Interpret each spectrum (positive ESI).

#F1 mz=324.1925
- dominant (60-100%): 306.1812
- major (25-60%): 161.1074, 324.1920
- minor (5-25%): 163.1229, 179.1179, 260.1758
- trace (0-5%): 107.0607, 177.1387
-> Ion formula probably C16H26N3O4+. Class: Carboxylic acids and derivatives. This scan alone may not settle the call. RT 3.2 min.

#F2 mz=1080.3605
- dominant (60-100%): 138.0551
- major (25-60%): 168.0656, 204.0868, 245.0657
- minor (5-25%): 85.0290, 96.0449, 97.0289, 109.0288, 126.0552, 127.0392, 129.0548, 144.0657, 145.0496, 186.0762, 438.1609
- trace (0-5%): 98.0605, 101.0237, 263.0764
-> Low-mass fragments fit 168.0656 C8H10NO3+, 144.0657 C6H10NO3+, 138.0551 C7H8NO2+, 127.0392 C6H7O3+, 126.0552 C6H8NO2+, 97.0289 C5H5O2+, 96.0449 C5H6NO+, 85.0290 C4H5O2+. RT 3.2 min.

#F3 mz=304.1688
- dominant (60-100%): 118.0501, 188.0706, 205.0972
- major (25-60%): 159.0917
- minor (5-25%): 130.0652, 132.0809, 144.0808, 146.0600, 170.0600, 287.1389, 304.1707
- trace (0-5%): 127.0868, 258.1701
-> Low-mass fragments fit 144.0808 C10H10N+, 132.0809 C9H10N+, 130.0652 C9H8N+, 118.0501 C4H8NO3+. RT 3.3 min.

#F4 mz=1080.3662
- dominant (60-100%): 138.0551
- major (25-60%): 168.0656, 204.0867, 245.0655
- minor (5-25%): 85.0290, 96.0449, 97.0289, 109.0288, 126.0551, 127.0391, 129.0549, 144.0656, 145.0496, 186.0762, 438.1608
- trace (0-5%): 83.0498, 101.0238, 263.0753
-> Low-mass fragments fit 168.0656 C8H10NO3+, 144.0656 C6H10NO3+, 138.0551 C7H8NO2+, 127.0391 C6H7O3+, 126.0551 C6H8NO2+, 97.0289 C5H5O2+, 96.0449 C5H6NO+, 85.0290 C4H5O2+. RT 3.3 min.

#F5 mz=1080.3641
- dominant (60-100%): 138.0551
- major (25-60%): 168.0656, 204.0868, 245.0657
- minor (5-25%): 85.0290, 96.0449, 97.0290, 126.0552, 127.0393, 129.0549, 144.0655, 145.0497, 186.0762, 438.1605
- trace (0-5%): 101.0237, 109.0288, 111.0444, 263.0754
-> Low-mass fragments fit 168.0656 C8H10NO3+, 144.0655 C6H10NO3+, 138.0551 C7H8NO2+, 127.0393 C6H7O3+, 126.0552 C6H8NO2+, 97.0290 C5H5O2+, 96.0449 C5H6NO+, 85.0290 C4H5O2+. RT 3.4 min.

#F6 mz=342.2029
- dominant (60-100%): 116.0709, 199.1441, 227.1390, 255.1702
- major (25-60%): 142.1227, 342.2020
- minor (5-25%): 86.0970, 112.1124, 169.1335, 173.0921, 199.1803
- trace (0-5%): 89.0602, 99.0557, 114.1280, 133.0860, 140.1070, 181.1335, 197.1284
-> C16H28N3O5+; most likely C16H27N3O5 as [M+H]+. No structure assigned. RT 3.4 min.

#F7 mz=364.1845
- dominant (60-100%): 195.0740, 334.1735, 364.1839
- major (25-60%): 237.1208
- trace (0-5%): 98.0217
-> Ion formula probably C16H27N3NaO5+. RT 3.4 min.

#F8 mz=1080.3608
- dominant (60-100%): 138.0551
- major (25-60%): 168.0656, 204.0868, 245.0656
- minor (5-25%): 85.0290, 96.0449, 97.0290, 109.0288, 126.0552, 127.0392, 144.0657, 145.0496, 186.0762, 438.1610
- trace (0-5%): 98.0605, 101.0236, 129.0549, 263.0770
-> Low-mass fragments fit 168.0656 C8H10NO3+, 144.0657 C6H10NO3+, 138.0551 C7H8NO2+, 127.0392 C6H7O3+, 126.0552 C6H8NO2+, 97.0290 C5H5O2+, 96.0449 C5H6NO+, 85.0290 C4H5O2+. RT 3.4 min.

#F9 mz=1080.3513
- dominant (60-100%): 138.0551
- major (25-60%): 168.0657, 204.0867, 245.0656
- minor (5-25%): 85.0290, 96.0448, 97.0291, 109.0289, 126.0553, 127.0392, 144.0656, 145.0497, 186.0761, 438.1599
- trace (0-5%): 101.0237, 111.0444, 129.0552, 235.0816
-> Low-mass fragments fit 168.0657 C8H10NO3+, 144.0656 C6H10NO3+, 138.0551 C7H8NO2+, 127.0392 C6H7O3+, 126.0553 C6H8NO2+, 109.0289 C6H5O2+, 96.0448 C5H6NO+, 85.0290 C4H5O2+. RT 3.5 min.

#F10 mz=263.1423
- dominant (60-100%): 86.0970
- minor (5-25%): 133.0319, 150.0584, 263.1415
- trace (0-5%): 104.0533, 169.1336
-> C11H23N2O3S+; most likely C11H22N2O3S as [M+H]+. No structure assigned. Class: Carboxylic acids and derivatives. RT 3.5 min.
Ranked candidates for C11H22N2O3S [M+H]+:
  Leu-met, CSCCC(NC(=O)C(N)CC(C)C)C(=O)O, p=17%
  H-Ile-Met-OH, CCC(C)C(N)C(=O)NC(CCSC)C(=O)O, p=7%
  other, p=76%

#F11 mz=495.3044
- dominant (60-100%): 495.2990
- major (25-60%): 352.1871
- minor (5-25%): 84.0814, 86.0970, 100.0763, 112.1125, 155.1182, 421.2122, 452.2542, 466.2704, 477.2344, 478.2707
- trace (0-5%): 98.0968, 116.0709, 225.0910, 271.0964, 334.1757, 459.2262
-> Low-mass fragments fit 155.1182 C8H15N2O+, 116.0709 C5H10NO2+, 112.1125 C7H14N+, 100.0763 C5H10NO+, 98.0968 C6H12N+, 86.0970 C5H12N+, 84.0814 C5H10N+. Often a marker: 86.0970 (leucine or isoleucine immonium), 84.0814 (lysine or pipecolate immonium); isomers are possible. RT 3.5 min.

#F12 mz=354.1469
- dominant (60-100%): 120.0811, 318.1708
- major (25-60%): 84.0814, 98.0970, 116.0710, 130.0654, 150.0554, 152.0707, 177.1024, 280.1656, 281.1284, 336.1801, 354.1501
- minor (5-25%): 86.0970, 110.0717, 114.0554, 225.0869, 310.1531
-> Precursor loses HCl to 318.1708. Low-mass fragments fit 152.0707 C8H10NO2+, 130.0654 C9H8N+, 120.0811 C8H10N+, 116.0710 C5H10NO2+, 114.0554 C5H8NO2+, 110.0717 C5H8N3+, 98.0970 C6H12N+, 84.0814 C5H10N+. Often a marker: 130.0654 (indole methylene), 120.0811 (phenylalanine immonium), 110.0717 (histidine immonium); isomers are possible. RT 3.6 min.

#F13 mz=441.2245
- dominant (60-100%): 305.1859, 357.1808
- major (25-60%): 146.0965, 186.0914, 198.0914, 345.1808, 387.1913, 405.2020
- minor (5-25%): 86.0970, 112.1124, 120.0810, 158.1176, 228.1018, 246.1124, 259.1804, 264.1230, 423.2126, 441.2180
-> C21H33N2O8+; most likely C21H32N2O8 as [M+H]+. No structure assigned. Class: Carboxylic acids and derivatives. RT 3.6 min.

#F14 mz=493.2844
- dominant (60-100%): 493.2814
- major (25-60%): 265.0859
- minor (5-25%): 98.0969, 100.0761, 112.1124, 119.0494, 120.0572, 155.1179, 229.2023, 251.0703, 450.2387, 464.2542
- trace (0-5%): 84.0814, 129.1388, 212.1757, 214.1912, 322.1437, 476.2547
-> Tentative formulas, best first: C25H41N4O4S+ 0.69. If right, neutral C25H40N4O4S, [M+H]+. Low-mass fragments fit 155.1179 C8H15N2O+, 129.1388 C7H17N2+, 112.1124 C7H14N+, 100.0761 C5H10NO+, 98.0969 C6H12N+, 84.0814 C5H10N+. RT 3.7 min.

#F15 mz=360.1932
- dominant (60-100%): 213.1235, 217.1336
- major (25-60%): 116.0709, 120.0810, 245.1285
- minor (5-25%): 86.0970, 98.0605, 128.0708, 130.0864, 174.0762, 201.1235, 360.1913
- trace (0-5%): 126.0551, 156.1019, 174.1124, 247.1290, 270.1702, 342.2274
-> Likely Phe-Pro-Pro, NC(Cc1ccccc1)C(=O)N1CCCC1C(=O)N1CCCC1C(=O)O or a close isomer (C19H25N3O4, [M+H]+). Class: Polypeptides. RT 3.7 min.
Ranked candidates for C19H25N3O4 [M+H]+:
  Phe-Pro-Pro, NC(Cc1ccccc1)C(=O)N1CCCC1C(=O)N1CCCC1C(=O)O, p=76%
  other, p=24%

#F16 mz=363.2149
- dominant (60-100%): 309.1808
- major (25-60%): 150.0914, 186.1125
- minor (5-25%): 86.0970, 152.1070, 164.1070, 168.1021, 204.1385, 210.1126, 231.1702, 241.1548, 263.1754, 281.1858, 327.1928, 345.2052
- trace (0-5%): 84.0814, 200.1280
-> Precursor loses H2O to 345.2052. Low-mass fragments fit 152.1070 C9H14NO+, 150.0914 C9H12NO+, 86.0970 C5H12N+. RT 3.7 min.

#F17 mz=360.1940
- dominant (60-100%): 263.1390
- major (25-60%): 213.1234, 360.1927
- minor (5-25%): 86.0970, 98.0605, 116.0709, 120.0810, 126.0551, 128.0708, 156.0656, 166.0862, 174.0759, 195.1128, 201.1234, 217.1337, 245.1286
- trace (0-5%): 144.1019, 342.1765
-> Likely Pro-Pro-Phe, O=C(O)C(Cc1ccccc1)NC(=O)C1CCCN1C(=O)C1CCCN1 or a close isomer (C19H25N3O4, [M+H]+). Class: Polypeptides. RT 3.8 min.
Ranked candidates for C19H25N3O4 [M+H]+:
  Pro-Pro-Phe, O=C(O)C(Cc1ccccc1)NC(=O)C1CCCN1C(=O)C1CCCN1, p=75%
  other, p=25%

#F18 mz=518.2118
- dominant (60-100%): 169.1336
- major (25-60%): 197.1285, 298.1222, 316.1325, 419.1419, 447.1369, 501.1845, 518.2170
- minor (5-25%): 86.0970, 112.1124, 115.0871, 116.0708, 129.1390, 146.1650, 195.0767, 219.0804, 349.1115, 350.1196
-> Ion formula probably C23H33N3NaO9+. Another ion of the same compound would help confirm this. RT 3.8 min.

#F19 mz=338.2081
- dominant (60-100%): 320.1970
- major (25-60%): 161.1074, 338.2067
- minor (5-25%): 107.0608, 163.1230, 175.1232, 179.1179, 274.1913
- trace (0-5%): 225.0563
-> C17H28N3O4+; most likely C17H27N3O4 as [M+H]+. No structure assigned. Class: Carboxylic acids and derivatives. RT 3.8 min.

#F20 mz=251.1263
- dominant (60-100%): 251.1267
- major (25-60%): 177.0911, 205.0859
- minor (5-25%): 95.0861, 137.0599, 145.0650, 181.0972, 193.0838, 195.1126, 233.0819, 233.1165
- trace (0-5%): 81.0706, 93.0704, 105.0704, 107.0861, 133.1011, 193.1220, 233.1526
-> Ion formula probably C12H20NaO4+. This scan alone may not settle the call. RT 3.8 min.

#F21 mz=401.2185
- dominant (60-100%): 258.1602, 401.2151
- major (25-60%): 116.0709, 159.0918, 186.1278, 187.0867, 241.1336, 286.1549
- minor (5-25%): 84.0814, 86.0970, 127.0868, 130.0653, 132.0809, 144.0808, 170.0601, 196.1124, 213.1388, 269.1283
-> Tentative formulas, best first: C21H29N4O4+ 0.85. If right, neutral C21H28N4O4, [M+H]+. Low-mass fragments fit 159.0918 C10H11N2+, 144.0808 C10H10N+, 132.0809 C9H10N+, 130.0653 C9H8N+, 127.0868 C6H11N2O+, 116.0709 C5H10NO2+, 86.0970 C5H12N+, 84.0814 C5H10N+. Often a marker: 159.0918 (tryptophan immonium), 130.0653 (indole methylene); isomers are possible. RT 3.9 min.

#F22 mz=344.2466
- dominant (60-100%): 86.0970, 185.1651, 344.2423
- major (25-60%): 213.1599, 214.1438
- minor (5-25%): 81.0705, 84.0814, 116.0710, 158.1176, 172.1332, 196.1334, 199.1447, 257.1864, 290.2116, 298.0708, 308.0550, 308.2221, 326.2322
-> Low-mass fragments fit 116.0710 C5H10NO2+, 86.0970 C5H12N+, 84.0814 C5H10N+, 81.0705 C6H9+. Often a marker: 86.0970 (leucine or isoleucine immonium); isomers are possible. RT 3.9 min.

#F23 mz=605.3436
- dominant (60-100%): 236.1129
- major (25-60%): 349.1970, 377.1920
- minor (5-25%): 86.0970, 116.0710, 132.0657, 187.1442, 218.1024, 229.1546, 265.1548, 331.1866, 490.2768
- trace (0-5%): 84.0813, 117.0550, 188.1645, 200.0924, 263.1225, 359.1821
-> Tentative formulas, best first: C32H49N2O9+ 0.31. Low-mass fragments fit 132.0657 C5H10NO3+, 116.0710 C5H10NO2+, 86.0970 C5H12N+. Often a marker: 86.0970 (leucine or isoleucine immonium); isomers are possible. RT 3.9 min.

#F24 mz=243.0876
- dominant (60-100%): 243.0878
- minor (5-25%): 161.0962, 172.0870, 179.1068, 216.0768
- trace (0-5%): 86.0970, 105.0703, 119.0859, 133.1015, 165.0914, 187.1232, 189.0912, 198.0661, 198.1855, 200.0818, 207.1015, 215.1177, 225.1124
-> Likely lumichrome, Cc1cc2nc3[nH]c(=O)[nH]c(=O)c3nc2cc1C or a close isomer (C12H10N4O2, [M+H]+). RT 3.9 min.

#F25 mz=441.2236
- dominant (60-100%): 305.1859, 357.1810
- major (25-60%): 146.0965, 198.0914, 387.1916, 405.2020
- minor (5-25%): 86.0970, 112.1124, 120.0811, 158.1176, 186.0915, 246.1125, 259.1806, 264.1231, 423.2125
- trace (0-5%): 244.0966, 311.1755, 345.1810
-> C21H33N2O8+; most likely C21H32N2O8 as [M+H]+. No structure assigned. Class: Carboxylic acids and derivatives. RT 3.9 min.

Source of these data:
Sample origin: Mus musculus
MS platform: Q Exactive
Preparation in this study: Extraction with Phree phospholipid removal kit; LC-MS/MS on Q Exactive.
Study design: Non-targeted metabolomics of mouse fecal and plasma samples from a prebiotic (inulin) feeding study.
Extract: Phree phospholipid removal kit
Material: feces
Treatment: inulin prebiotic
Title: Plasma and Fecal Samples
